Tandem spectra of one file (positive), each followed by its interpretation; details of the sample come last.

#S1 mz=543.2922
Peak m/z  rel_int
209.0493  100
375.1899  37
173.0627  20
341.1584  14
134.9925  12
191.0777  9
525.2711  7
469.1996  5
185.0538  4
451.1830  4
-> Ion formula probably C31H43O8+. A better scan would help confirm this. Much of the strong signal is not assigned to this ion. RT = 660 s

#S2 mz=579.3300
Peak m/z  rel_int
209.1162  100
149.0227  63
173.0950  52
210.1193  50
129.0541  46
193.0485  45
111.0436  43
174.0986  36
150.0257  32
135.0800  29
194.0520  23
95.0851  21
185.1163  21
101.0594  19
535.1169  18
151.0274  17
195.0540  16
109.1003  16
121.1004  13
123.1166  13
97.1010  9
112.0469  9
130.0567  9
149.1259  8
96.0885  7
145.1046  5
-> Low-mass fragments fit 135.0800 C9H11O+, 129.0541 C6H9O3+, 123.1166 C9H15+, 121.1004 C9H13+, 111.0436 C6H7O2+, 109.1003 C8H13+, 101.0594 C5H9O2+, 97.1010 C7H13+, 95.0851 C7H11+. No confident formula. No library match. RT = 659 s

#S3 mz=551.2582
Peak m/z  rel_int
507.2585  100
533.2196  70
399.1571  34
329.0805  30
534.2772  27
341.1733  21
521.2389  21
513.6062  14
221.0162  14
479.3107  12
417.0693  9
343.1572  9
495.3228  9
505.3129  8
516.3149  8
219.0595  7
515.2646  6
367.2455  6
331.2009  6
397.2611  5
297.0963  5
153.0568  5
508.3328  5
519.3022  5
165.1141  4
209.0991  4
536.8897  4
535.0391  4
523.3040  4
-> Ion formula probably C30H40NaO8+. A better scan would help confirm this. RT = 676 s

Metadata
Organism: Homo sapiens
MS platform: LTQ Orbitrap Velos
Preparation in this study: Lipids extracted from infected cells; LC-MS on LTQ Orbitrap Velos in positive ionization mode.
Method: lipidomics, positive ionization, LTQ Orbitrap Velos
Material: cells
Treatment: mock infection
Time: 60 h post-infection
Strain: 2B4
Dose: MOI 5
Data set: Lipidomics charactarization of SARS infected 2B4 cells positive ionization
